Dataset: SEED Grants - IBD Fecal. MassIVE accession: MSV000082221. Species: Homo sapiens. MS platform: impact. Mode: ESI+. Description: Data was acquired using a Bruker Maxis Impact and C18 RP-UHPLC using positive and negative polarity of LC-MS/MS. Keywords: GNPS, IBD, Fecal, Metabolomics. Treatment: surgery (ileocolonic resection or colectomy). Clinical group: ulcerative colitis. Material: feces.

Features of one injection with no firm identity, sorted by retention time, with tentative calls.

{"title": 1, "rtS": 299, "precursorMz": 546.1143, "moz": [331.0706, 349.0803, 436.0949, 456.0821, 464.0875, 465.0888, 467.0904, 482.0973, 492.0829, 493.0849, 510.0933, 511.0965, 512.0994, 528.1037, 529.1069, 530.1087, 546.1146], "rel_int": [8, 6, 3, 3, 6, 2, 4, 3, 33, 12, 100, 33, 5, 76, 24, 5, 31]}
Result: C27H20N3O10+; most likely C27H19N3O10 as [M+H]+. No structure assigned.
Peak formulas, by exact mass: 546.1146: C27H20N3O10+ precursor; 528.1037: C27H18N3O9+ (H2O lost); 510.0933: C27H16N3O8+ (2 H2O lost); 492.0829: C27H14N3O7+ (3 H2O lost); 464.0875: C26H14N3O6+ (CH6O4 lost)
Chance of each structure for C27H19N3O10 [M+H]+: O=C(O)c1cc(N=C2C=C(Nc3ccc(O)c(C(=O)O)c3)C(=Nc3ccc(O)c(C(=O)O)c3)C=C2O)ccc1O: 17%; not listed: 83%

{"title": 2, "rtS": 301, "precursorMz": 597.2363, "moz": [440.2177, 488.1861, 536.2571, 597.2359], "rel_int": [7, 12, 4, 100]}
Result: Likely para-Hydroxyatorvastatin, CC(C)c1c(C(=O)Nc2ccc(O)cc2)c(-c2ccccc2)c(-c2ccc(F)cc2)n1CCC(O)CC(O)CC(=O)O (C33H35FN2O6, [M+Na]+). Class: Pyrroles. Another ion of the same compound would help confirm this.

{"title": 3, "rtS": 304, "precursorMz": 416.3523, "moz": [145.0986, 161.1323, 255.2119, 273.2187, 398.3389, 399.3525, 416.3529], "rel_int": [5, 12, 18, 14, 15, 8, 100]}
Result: Likely Tomatidine, CC1CCC2(NC1)OC1CC3C4CCC5CC(O)CCC5(C)C4CCC3(C)C1C2C (C27H45NO2, [M+H]+). Class: Steroids and steroid derivatives.
Peak formulas, by exact mass: 416.3529: C27H46NO2+ precursor; 398.3389: C27H44NO+ (H2O lost); 273.2187: C19H29O+; 161.1323: C12H17+
Chance of each structure for C27H45NO2 [M+H]+: Tomatidine, CC1CCC2(NC1)OC1CC3C4CCC5CC(O)CCC5(C)C4CCC3(C)C1C2C: 86%; not listed: 14%

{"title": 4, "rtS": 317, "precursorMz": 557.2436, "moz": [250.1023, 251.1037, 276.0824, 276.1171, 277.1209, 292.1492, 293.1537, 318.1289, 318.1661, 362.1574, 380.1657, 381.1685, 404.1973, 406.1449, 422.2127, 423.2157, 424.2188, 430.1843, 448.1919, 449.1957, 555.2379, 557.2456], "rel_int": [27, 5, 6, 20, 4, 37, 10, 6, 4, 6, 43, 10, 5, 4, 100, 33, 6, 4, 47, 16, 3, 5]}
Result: [M+H]+ of C33H33FN2O5; a weak lead is O-Hydroxyatorvastatin lactone, CC(C)c1c(C(=O)Nc2ccccc2O)c(-c2ccccc2)c(-c2ccc(F)cc2)n1CCC1CC(O)CC(=O)O1 or something close to it. Class: Pyrroles.
Peak formulas, by exact mass: 557.2456: C33H34FN2O5+ precursor; 292.1492: C20H19FN+; 276.1171: C19H15FN+; 250.1023: C17H13FN+
Chance of each structure for C33H33FN2O5 [M+H]+: O-Hydroxyatorvastatin lactone, CC(C)c1c(C(=O)Nc2ccccc2O)c(-c2ccccc2)c(-c2ccc(F)cc2)n1CCC1CC(O)CC(=O)O1: 16%; P-Hydroxyatorvastatin lactone, CC(C)c1c(C(=O)Nc2ccc(O)cc2)c(-c2ccccc2)c(-c2ccc(F)cc2)n1CCC1CC(O)CC(=O)O1: 9%; not listed: 75%

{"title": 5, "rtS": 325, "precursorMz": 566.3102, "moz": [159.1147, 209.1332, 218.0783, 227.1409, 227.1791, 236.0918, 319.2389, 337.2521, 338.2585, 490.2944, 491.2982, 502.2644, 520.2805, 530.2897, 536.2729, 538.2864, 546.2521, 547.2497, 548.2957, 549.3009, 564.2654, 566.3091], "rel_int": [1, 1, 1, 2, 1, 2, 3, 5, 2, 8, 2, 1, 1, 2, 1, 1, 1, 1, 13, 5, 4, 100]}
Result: C31H45NNaO7+; most likely C31H45NO7 as [M+Na]+. No structure assigned. Class: Steroids and steroid derivatives.
Peak formulas, by exact mass: 566.3091: C31H45NNaO7+ precursor; 548.2957: C31H43NNaO6+ (H2O lost); 337.2521: C24H33O+; 236.0918: C12H14NO4+; 227.1791: C17H23+; 209.1332: C16H17+
Chance of each structure for C31H45NO7 [M+Na]+: CC(CCC(=O)Nc1ccc(O)c(C(=O)O)c1)C1CCC2C3C(O)CC4CC(O)CCC4(C)C3CC(O)C12C (in silico): 17%; not listed: 83%

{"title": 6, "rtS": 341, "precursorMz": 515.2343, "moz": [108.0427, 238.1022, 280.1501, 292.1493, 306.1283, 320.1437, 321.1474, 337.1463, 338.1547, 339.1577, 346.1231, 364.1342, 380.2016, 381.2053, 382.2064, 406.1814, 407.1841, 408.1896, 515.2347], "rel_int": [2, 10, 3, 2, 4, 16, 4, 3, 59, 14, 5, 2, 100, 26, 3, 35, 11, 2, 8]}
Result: C31H32FN2O4+; most likely C31H31FN2O4 as [M+H]+. No structure assigned.
Peak formulas, by exact mass: 515.2347: C31H32FN2O4+ precursor; 346.1231: C22H17FNO2+; 238.1022: C16H13FN+
Chance of each structure for C31H31FN2O4 [M+H]+: CC(C)c1c(C(=O)Nc2ccc(O)cc2)c(-c2ccccc2)c(-c2ccc(F)cc2)n1CCCCC(=O)O (in silico): 16%; not listed: 84%

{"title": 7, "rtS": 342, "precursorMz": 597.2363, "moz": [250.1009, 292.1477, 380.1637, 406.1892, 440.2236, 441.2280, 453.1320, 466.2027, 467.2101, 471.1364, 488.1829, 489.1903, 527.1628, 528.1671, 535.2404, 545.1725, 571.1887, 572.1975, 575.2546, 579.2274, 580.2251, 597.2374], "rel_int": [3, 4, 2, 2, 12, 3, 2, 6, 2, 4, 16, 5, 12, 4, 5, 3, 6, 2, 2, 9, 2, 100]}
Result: Likely ortho-Hydroxyatorvastatin, CC(C)c1c(C(=O)Nc2ccccc2O)c(-c2ccccc2)c(-c2ccc(F)cc2)n1CCC(O)CC(O)CC(=O)O or a close isomer (C33H35FN2O6, [M+Na]+).
Peak formulas, by exact mass: 597.2374: C33H35FN2NaO6+ precursor; 579.2274: C33H33FN2NaO5+ (H2O lost); 406.1892: C27H26FNNa+
Chance of each structure for C33H35FN2O6 [M+Na]+: ortho-Hydroxyatorvastatin, CC(C)c1c(C(=O)Nc2ccccc2O)c(-c2ccccc2)c(-c2ccc(F)cc2)n1CCC(O)CC(O)CC(=O)O: 44%; para-Hydroxyatorvastatin, CC(C)c1c(C(=O)Nc2ccc(O)cc2)c(-c2ccccc2)c(-c2ccc(F)cc2)n1CCC(O)CC(O)CC(=O)O: 21%; CC(C)c1c(C(=O)Nc2cccc(O)c2)c(-c2ccccc2)c(-c2ccc(F)cc2)n1CCC(O)CC(O)CC(=O)O: 4%; not listed: 31%

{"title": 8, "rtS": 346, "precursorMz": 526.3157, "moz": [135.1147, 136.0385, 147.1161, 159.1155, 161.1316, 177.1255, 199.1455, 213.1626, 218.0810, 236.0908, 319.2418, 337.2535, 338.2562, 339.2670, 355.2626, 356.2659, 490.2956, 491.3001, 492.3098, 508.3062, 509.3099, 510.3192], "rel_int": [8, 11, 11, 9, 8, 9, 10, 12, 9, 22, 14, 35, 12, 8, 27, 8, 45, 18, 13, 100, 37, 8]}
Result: Best ion formula, uncertain: C31H44NO6+. Class: Steroids and steroid derivatives.
Peak formulas, by exact mass: 508.3062: C31H42NO5+ (H2O lost); 490.2956: C31H40NO4+ (2 H2O lost); 355.2626: C24H35O2+; 339.2670: C24H35O+; 319.2418: C24H31+; 236.0908: C12H14NO4+; 218.0810: C12H12NO3+; 213.1626: C16H21+; 199.1455: C15H19+; 177.1255: C12H17O+; 161.1316: C12H17+; 159.1155: C12H15+; 147.1161: C11H15+; 136.0385: C7H6NO2+; 135.1147: C10H15+
Chance of each structure for C31H43NO6 [M+H]+: CC(CCC(=O)Nc1ccc(O)c(C(=O)O)c1)C1CCC2C3C(O)CC4CC(=O)CCC4(C)C3CCC12C (in silico): 17%; not listed: 83%

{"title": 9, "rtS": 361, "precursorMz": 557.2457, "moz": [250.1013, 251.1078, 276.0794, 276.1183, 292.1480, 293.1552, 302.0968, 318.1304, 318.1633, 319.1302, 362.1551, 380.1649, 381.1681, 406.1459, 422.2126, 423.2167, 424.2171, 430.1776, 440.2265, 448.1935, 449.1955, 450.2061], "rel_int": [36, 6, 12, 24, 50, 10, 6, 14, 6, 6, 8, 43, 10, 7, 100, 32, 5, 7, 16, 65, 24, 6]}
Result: [M+H]+ of C33H33FN2O5; a weak lead is O-Hydroxyatorvastatin lactone, CC(C)c1c(C(=O)Nc2ccccc2O)c(-c2ccccc2)c(-c2ccc(F)cc2)n1CCC1CC(O)CC(=O)O1 or something close to it. Class: Pyrroles.
Peak formulas, by exact mass: 318.1633: C22H21FN+; 318.1304: C17H20NO5+; 292.1480: C20H19FN+; 276.1183: C19H15FN+; 251.1078: C14H16FO3+; 250.1013: C17H13FN+
Chance of each structure for C33H33FN2O5 [M+H]+: O-Hydroxyatorvastatin lactone, CC(C)c1c(C(=O)Nc2ccccc2O)c(-c2ccccc2)c(-c2ccc(F)cc2)n1CCC1CC(O)CC(=O)O1: 14%; P-Hydroxyatorvastatin lactone, CC(C)c1c(C(=O)Nc2ccc(O)cc2)c(-c2ccccc2)c(-c2ccc(F)cc2)n1CCC1CC(O)CC(=O)O1: 9%; not listed: 77%

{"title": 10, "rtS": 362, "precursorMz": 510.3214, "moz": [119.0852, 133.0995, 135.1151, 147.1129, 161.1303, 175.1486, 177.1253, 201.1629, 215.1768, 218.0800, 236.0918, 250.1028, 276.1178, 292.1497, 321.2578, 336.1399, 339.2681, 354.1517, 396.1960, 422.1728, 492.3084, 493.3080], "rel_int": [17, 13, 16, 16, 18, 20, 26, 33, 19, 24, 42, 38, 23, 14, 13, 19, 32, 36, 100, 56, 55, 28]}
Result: The ion is C31H44NO5+. Class: Steroids and steroid derivatives.
Peak formulas, by exact mass: 492.3084: C31H42NO4+ (H2O lost); 339.2681: C24H35O+; 321.2578: C24H33+; 292.1497: C16H22NO4+; 236.0918: C12H14NO4+; 218.0800: C12H12NO3+; 215.1768: C16H23+; 201.1629: C15H21+; 177.1253: C12H17O+; 175.1486: C13H19+; 161.1303: C12H17+; 135.1151: C10H15+; 133.0995: C10H13+; 119.0852: C9H11+

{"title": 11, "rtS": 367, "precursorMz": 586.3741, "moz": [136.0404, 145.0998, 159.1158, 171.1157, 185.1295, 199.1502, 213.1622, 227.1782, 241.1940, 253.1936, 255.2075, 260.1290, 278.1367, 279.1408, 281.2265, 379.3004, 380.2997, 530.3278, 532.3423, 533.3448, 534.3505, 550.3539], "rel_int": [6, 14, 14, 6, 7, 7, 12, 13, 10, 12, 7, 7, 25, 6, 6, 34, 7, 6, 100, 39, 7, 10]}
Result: Losses from the precursor: 2 H2O to 550.3539, 3 H2O to 532.3423. Fragments with one fitting formula: 159.1158 C12H15+. No formula scored well. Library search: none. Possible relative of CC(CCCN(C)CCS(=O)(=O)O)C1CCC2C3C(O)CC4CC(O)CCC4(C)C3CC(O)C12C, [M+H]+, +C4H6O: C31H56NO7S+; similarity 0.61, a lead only.

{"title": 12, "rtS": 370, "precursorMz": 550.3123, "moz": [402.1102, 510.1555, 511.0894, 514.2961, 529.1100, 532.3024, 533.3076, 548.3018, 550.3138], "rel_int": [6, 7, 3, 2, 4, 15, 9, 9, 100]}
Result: Best ion formula, uncertain: C31H45NNaO6+.

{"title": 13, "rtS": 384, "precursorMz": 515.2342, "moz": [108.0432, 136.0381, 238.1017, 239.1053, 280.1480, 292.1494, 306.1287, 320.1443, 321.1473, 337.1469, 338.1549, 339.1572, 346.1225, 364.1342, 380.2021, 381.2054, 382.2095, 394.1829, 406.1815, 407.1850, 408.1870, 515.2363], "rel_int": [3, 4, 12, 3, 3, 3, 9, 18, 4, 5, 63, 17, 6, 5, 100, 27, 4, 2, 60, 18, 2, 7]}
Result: C31H32FN2O4+; most likely C31H31FN2O4 as [M+H]+. No structure assigned.
Peak formulas, by exact mass: 515.2363: C31H32FN2O4+ precursor; 346.1225: C22H17FNO2+; 238.1017: C16H13FN+
Chance of each structure for C31H31FN2O4 [M+H]+: CC(C)c1c(C(=O)Nc2ccc(O)cc2)c(-c2ccccc2)c(-c2ccc(F)cc2)n1CCCCC(=O)O (in silico): 16%; not listed: 84%

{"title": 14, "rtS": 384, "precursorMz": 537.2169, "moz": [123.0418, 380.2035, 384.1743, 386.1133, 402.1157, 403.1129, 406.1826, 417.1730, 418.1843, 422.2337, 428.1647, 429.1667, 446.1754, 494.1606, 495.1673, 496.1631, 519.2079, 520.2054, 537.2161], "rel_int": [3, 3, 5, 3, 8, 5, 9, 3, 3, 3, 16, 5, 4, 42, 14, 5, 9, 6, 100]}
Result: C31H31FN2NaO4+; most likely C31H31FN2O4 as [M+Na]+. No structure assigned. Another ion of the same compound would help confirm this.
Peak formulas, by exact mass: 537.2161: C31H31FN2NaO4+ precursor; 495.1673: C28H25FN2NaO4+ (C3H6 lost); 403.1129: C28H16FO2+

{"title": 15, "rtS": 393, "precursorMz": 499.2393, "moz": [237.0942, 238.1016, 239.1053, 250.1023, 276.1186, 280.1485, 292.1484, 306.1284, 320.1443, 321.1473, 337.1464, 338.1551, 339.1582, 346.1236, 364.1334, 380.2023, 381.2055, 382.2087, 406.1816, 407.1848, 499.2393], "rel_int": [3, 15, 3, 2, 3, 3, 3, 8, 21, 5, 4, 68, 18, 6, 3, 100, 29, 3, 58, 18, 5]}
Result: [M+H]+ of C31H31FN2O3; best candidate, uncertain: CC(C)c1c(C(=O)Nc2ccccc2)c(-c2ccccc2)c(-c2ccc(F)cc2)n1CCCCC(=O)O. Class: Pyrroles. This scan alone may not settle the call.
Peak formulas, by exact mass: 499.2393: C31H32FN2O3+ precursor; 380.2023: C24H27FNO2+; 346.1236: C22H17FNO2+; 338.1551: C21H21FNO2+; 238.1016: C16H13FN+
Chance of each structure for C31H31FN2O3 [M+H]+: CC(C)c1c(C(=O)Nc2ccccc2)c(-c2ccccc2)c(-c2ccc(F)cc2)n1CCCCC(=O)O: 69%; not listed: 31%
